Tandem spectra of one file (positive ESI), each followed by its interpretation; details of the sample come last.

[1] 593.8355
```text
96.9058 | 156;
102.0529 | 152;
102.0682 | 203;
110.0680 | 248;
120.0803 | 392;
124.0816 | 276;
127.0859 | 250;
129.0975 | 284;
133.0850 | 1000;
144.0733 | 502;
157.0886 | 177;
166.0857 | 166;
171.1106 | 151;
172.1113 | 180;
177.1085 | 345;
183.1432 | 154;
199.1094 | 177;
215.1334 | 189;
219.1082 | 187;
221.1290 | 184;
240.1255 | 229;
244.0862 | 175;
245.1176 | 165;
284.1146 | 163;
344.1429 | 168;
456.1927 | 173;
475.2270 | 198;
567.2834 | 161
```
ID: Fragments with one fitting formula: 172.1113 C12H14N+, 120.0803 C8H10N+. Possible markers: 120.0803 (phenylalanine immonium). Observed at 5.0 min.

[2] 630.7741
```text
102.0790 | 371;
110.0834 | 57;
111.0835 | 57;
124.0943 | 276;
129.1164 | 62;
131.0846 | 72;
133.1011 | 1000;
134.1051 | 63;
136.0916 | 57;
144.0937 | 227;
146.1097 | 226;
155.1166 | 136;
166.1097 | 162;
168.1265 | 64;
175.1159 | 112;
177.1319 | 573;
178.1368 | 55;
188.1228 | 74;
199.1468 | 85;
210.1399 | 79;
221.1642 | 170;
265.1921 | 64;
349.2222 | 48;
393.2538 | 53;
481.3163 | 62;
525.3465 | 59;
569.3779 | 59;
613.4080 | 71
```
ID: Fragments with one fitting formula: 133.1011 C10H13+, 131.0846 C10H11+. Observed at 5.6 min.

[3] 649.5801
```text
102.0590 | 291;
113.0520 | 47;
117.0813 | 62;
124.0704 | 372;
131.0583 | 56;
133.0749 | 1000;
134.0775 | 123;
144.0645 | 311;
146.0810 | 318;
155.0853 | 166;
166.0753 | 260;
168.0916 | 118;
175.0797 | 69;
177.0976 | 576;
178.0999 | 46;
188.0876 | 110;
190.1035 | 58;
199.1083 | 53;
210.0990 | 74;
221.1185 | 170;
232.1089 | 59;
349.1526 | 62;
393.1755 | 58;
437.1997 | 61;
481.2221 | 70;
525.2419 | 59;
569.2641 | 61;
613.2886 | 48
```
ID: Fragments with one fitting formula: 155.0853 C12H11+, 146.0810 C6H12NO3+, 144.0645 C6H10NO3+. Observed at 6.0 min.

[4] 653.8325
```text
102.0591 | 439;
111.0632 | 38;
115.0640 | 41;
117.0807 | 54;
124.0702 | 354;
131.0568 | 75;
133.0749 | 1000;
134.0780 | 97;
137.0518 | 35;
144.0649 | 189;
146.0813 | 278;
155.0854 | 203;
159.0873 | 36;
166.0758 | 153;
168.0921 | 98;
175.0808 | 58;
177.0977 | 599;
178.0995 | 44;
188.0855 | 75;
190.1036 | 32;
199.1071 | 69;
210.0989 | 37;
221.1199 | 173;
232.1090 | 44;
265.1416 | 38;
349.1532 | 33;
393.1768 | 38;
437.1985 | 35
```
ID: Fragments with one fitting formula: 155.0854 C12H11+, 144.0649 C6H10NO3+. Observed at 6.0 min.

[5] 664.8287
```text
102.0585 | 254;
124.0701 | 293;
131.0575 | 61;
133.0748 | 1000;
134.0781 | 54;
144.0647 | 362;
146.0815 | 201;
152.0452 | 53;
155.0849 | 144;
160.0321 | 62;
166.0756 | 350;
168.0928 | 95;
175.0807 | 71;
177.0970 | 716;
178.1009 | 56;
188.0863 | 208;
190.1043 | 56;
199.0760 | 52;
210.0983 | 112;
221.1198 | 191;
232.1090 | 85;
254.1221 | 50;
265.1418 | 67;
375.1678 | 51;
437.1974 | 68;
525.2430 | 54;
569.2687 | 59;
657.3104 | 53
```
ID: Fragments with one fitting formula: 155.0849 C12H11+, 144.0647 C6H10NO3+. Observed at 6.0 min.

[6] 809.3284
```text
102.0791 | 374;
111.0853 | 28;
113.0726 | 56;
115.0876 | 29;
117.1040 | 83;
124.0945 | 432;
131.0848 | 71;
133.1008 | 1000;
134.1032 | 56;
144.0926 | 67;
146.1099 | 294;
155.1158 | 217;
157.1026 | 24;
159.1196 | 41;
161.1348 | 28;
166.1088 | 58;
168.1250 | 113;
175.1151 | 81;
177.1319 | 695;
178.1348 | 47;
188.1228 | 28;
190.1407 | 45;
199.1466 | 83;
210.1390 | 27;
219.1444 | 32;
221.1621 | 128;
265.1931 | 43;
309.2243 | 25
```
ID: Fragments with one fitting formula: 133.1008 C10H13+, 131.0848 C10H11+. Observed at 6.2 min.

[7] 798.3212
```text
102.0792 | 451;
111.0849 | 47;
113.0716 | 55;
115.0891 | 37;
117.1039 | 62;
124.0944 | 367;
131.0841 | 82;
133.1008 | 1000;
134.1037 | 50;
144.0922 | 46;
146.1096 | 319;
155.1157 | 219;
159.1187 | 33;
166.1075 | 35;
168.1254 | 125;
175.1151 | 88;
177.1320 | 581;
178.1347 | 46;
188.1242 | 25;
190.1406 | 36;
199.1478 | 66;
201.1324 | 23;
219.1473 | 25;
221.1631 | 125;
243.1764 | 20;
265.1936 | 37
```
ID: Fragments with one fitting formula: 133.1008 C10H13+, 113.0716 C5H9N2O+. Observed at 6.2 min.

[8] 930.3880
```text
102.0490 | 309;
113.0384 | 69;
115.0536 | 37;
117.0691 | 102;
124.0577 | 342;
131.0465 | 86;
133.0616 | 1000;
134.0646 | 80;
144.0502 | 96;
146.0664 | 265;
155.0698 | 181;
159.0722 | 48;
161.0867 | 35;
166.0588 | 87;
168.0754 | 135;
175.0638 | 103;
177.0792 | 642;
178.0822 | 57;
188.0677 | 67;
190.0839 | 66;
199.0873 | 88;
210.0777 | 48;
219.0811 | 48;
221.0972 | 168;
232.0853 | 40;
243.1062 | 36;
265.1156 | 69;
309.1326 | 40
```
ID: Fragments with one fitting formula: 117.0691 C9H9+, 113.0384 C9H5+. Observed at 6.4 min.

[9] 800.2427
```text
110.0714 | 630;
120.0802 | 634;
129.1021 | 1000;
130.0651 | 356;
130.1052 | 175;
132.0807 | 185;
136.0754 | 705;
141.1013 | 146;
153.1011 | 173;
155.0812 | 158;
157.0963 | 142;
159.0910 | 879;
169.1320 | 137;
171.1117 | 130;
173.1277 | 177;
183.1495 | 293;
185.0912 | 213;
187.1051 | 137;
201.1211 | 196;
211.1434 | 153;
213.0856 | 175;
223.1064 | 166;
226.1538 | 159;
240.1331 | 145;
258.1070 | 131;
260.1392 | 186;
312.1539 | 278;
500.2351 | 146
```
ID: Fragments with one fitting formula: 132.0807 C9H10N+, 130.0651 C9H8N+, 120.0802 C8H10N+. Possible markers: 130.0651 (indole methylene), 120.0802 (phenylalanine immonium). Observed at 6.7 min.

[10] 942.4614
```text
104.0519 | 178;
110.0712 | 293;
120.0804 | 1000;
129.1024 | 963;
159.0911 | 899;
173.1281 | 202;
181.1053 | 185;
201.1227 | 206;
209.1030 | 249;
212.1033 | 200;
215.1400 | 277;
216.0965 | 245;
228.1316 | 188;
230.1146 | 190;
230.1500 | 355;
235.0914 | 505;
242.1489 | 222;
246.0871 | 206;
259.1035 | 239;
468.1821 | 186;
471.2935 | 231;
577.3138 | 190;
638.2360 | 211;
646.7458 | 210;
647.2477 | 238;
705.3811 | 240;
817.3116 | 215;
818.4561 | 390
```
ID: Fragments with one fitting formula: 120.0804 C8H10N+. Possible markers: 120.0804 (phenylalanine immonium). Observed at 6.7 min.

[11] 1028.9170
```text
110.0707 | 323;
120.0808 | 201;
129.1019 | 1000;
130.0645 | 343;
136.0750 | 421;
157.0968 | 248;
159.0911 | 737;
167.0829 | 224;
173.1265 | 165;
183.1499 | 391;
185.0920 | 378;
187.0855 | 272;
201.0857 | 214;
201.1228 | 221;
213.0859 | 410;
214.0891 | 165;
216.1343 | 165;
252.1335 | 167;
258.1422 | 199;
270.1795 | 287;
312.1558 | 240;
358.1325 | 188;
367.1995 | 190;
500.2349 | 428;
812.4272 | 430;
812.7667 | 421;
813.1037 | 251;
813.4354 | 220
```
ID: Fragments with one fitting formula: 130.0645 C9H8N+, 120.0808 C8H10N+. Possible markers: 130.0645 (indole methylene), 120.0808 (phenylalanine immonium). Observed at 6.7 min.

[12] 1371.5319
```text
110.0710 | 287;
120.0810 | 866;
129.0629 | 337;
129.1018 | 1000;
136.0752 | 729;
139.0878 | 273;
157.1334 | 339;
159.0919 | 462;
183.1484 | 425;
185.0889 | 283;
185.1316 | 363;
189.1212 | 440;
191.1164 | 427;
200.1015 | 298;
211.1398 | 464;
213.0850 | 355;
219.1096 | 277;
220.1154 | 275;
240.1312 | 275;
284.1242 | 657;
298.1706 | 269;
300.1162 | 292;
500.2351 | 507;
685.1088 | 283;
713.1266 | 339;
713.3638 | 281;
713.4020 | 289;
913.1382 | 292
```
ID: Fragments with one fitting formula: 120.0810 C8H10N+. Possible markers: 120.0810 (phenylalanine immonium). Observed at 6.7 min.

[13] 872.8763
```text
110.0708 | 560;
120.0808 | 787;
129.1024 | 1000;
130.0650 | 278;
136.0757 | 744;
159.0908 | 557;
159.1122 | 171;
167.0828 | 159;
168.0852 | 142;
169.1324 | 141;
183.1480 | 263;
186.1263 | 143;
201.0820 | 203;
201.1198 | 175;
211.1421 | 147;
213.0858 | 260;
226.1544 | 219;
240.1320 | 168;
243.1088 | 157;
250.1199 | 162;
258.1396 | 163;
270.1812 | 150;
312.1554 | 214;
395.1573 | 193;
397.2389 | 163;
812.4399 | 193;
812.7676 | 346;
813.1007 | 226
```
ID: Fragments with one fitting formula: 130.0650 C9H8N+, 129.1024 C6H13N2O+, 120.0808 C8H10N+. Possible markers: 130.0650 (indole methylene), 120.0808 (phenylalanine immonium). Observed at 6.8 min.

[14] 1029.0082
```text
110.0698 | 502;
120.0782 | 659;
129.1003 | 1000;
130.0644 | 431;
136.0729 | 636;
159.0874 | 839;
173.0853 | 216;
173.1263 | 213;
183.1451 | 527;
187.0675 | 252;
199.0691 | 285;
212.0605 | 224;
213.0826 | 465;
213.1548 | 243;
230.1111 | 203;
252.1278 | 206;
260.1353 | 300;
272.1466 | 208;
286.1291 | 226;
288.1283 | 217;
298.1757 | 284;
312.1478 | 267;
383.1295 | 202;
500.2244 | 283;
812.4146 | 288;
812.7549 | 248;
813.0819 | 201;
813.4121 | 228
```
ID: Fragments with one fitting formula: 130.0644 C9H8N+. Possible markers: 130.0644 (indole methylene). Observed at 6.8 min.

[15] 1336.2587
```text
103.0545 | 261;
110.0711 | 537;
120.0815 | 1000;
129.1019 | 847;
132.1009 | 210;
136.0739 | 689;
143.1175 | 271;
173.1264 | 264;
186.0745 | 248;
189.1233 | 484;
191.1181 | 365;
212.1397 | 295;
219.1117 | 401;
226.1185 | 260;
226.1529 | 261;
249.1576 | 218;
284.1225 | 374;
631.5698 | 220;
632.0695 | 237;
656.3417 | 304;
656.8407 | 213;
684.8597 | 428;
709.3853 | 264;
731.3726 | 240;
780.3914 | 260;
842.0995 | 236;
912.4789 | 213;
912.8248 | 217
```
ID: Fragments with one fitting formula: 120.0815 C8H10N+, 103.0545 C8H7+. Possible markers: 120.0815 (phenylalanine immonium). Observed at 6.8 min.

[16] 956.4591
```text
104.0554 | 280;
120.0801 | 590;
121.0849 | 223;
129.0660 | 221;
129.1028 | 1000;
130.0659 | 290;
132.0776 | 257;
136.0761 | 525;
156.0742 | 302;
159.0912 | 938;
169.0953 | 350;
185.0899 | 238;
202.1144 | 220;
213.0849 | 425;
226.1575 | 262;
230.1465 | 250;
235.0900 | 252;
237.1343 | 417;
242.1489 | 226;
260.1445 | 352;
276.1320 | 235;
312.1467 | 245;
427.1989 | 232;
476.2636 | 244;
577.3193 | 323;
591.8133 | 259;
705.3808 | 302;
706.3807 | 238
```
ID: Fragments with one fitting formula: 136.0761 C8H10NO+, 129.1028 C6H13N2O+, 120.0801 C8H10N+. Possible markers: 136.0761 (tyrosine immonium), 120.0801 (phenylalanine immonium). Observed at 6.9 min.

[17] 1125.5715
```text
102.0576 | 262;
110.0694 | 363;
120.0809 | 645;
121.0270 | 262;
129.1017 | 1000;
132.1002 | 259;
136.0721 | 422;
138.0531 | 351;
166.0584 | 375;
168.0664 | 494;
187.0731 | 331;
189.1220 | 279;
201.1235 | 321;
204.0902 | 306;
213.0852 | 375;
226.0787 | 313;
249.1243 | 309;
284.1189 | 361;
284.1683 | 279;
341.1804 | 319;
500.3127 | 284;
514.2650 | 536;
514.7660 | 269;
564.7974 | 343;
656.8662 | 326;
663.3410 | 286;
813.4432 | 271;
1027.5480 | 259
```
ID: Fragments with one fitting formula: 120.0809 C8H10N+. Possible markers: 120.0809 (phenylalanine immonium). Observed at 6.9 min.

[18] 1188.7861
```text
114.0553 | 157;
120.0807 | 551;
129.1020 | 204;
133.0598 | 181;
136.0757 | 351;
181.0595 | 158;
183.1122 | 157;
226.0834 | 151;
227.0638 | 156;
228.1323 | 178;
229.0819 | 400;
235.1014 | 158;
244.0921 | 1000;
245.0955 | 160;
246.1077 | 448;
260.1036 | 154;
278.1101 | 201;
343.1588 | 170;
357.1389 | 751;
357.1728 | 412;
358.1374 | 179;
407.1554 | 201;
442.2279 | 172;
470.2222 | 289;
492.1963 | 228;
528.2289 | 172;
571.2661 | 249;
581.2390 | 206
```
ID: Fragments with one fitting formula: 120.0807 C8H10N+, 114.0553 C5H8NO2+. Possible markers: 120.0807 (phenylalanine immonium). Observed at 7.0 min.

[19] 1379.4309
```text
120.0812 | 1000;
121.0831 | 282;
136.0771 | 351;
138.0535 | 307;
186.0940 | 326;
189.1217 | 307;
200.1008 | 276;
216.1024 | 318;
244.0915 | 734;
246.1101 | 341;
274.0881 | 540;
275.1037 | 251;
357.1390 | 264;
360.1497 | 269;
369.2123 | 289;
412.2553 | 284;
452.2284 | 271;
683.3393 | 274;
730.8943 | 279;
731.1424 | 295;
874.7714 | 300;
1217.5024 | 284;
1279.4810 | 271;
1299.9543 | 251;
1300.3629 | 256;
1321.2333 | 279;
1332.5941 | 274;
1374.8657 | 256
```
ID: Fragments with one fitting formula: 120.0812 C8H10N+. Possible markers: 120.0812 (phenylalanine immonium). Observed at 7.0 min.

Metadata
Organism or sample type: Homo sapiens
MS platform: maXis
Material: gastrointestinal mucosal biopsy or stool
Method: aqueous extract, maXis
Study: Human dataset
Repository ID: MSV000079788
